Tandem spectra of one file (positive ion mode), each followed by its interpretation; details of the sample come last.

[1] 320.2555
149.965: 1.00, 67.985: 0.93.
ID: Ion formula C18H35NNaO2+; adduct and structure open. Another ion of the same compound would help confirm this. Much of the strong signal is not assigned to this ion.

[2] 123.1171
81.070: 1.00 <C6H9+ (C3H6 lost)>, 53.951: 0.29, 95.085: 0.25 <C7H11+ (C2H4 lost)>, 66.416: 0.24, 83.477: 0.22.
ID: Ion formula C9H15+; adduct and structure open. (p = 0.95).

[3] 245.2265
93.070: 1.00 <C7H9+>, 81.071: 0.91 <C6H9+>, 67.055: 0.73 <C5H7+>, 175.148: 0.53 <C13H19+ (C5H10 lost)>, 57.071: 0.23 <C4H9+>.
ID: Ion formula probably C18H29+. Possibly formed in the source. (p = 0.68).

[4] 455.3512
189.164: 1.00 <C14H21+>, 95.086: 0.83 <C7H11+>, 147.117: 0.73 <C11H15+>, 111.081: 0.57 <C7H11O+>, 81.070: 0.52 <C6H9+>, 145.102: 0.37 <C11H13+>, 187.149: 0.31 <C14H19+>, 391.339: 0.16, 79.055: 0.14 <C6H7+>, 55.055: 0.12 <C4H7+>.
ID: Ion formula probably C30H47O3+. Class: Prenol lipids. (p = 0.87).
Structure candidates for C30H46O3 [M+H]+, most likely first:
- CC1(C)CCC23CCC4(C)C(CCC5C6(C)CCC(=O)C(C)(C)C6CCC54C)C2C1OC3=O 29%
- CC1C(=O)CCC2C1(C)CCC1C2(C)CCC2(C)C3CC4(C)CCC3(CCC12C)C(=O)OC4 7%
- Masticadienonic acid, CC(=CCCC(C)C1CCC2(C)C3=CCC4C(C)(C)C(=O)CCC4(C)C3CCC12C)C(=O)O 5%
- oleanonic acid, CC1(C)CCC2(C(=O)O)CCC3(C)C(=CCC4C5(C)CCC(=O)C(C)(C)C5CCC43C)C2C1 4%
- 3-Hydroxy-11-ursen-28,13-olide, CC1CCC23CCC4(C)C5(C)CCC6C(C)(C)C(O)CCC6(C)C5C=CC4(OC2=O)C3C1C 3%
- something else 52%

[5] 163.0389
135.044: 1.00 <C8H7O2+ (CO lost)>, 89.039: 0.50 <C7H5+ (C2H2O3 lost)>, 79.055: 0.22 <C6H7+ (C3O3 lost)>, 107.049: 0.12 <C7H7O+ (C2O2 lost)>, 69.070: 0.06.
ID: Likely formula C9H6O3 ([M+H]+, ion C9H7O3+). (p = 0.78).

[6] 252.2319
95.086: 1.00 <C7H11+>, 81.070: 0.86 <C6H9+>, 79.055: 0.19 <C6H7+>, 119.086: 0.16 <C9H11+>, 107.086: 0.16 <C8H11+>, 100.076: 0.14 <C5H10NO+>, 91.054: 0.09 <C7H7+>.
ID: Ion formula probably C16H30NO+. (p = 0.59).

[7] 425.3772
95.086: 1.00 <C7H11+>, 81.070: 0.77 <C6H9+>, 147.117: 0.54 <C11H15+>, 67.055: 0.42 <C5H7+>, 137.069: 0.34.
ID: Ion formula probably C30H49O+. (p = 0.82).

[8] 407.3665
81.070: 1.00 <C6H9+>, 135.117: 0.45 <C10H15+>, 201.163: 0.33 <C15H21+>, 79.055: 0.32 <C6H7+>.
ID: Ion formula probably C30H47+. Another ion of the same compound would help confirm this. (p = 0.79).

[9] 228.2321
88.076: 1.00 <C4H10NO+>, 102.092: 0.54 <C5H12NO+>, 69.070: 0.16 <C5H9+>, 55.055: 0.10 <C4H7+>, 100.076: 0.06 <C5H10NO+>.
ID: [M+H]+ of C14H29NO; probably Tetradecanamide, CCCCCCCCCCCCCC(N)=O or a near isomer. (p = 0.77).
Structure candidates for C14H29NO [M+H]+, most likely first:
- Tetradecanamide, CCCCCCCCCCCCCC(N)=O 77%
- something else 23%

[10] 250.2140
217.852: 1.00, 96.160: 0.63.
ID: Ion formula C14H29NNaO+; adduct and structure open. Another ion of the same compound would help confirm this. Much of the strong signal is not assigned to this ion.

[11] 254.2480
219.211: 1.00 <C16H27+ (H2O + NH3 lost)>, 55.055: 0.96 <C4H7+>, 81.070: 0.80 <C6H9+>, 95.086: 0.65 <C7H11+>, 121.101: 0.50 <C9H13+>, 135.117: 0.46 <C10H15+>, 67.055: 0.43 <C5H7+>, 109.102: 0.36 <C8H13+>, 79.055: 0.23 <C6H7+>, 142.123: 0.15 <C8H16NO+>, 156.138: 0.12 <C9H18NO+ (C7H14 lost)>, 86.097: 0.10 <C5H12N+>, 55.018: 0.07 <C3H3O+>, 198.185: 0.07 <C12H24NO+ (C4H8 lost)>.
ID: A weak lead: FA 16:1 amide, C16H31NO, [M+H]+. (p = 0.57).

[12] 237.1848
179.143: 1.00 <C12H19O+ (C3H6O lost)>, 71.050: 0.33 <C4H7O+>, 151.112: 0.31 <C10H15O+ (C5H10O lost)>, 107.086: 0.19 <C8H11+>, 119.086: 0.17 <C9H11+>, 67.055: 0.08 <C5H7+>, 91.059: 0.07.
ID: Ion formula probably C15H25O2+. (p = 0.81).

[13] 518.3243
86.097: 1.00 <C5H12N+>, 125.000: 0.65 <C2H6O4P+>, 60.081: 0.23 <C3H10N+>.
ID: Ion formula probably C26H49NO7P+. Class: Glycerophospholipids. (p = 0.54).

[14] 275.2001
91.055: 1.00 <C7H7+>, 119.086: 0.84 <C9H11+>, 67.055: 0.61 <C5H7+>, 69.070: 0.41 <C5H9+>, 216.905: 0.39, 97.065: 0.16 <C6H9O+>, 183.117: 0.14.
ID: Ion formula probably C18H27O2+. (p = 0.81).
Structure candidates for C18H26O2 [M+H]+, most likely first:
- Citronellyl phenylacetate, CC(C)=CCCC(C)CCOC(=O)Cc1ccccc1 41%
- something else 59%

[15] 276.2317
69.070: 1.00 <C5H9+>, 133.101: 0.85 <C10H13+>, 91.055: 0.50 <C7H7+>, 106.074: 0.27.
ID: Ion formula probably C18H30NO+. (p = 0.72).
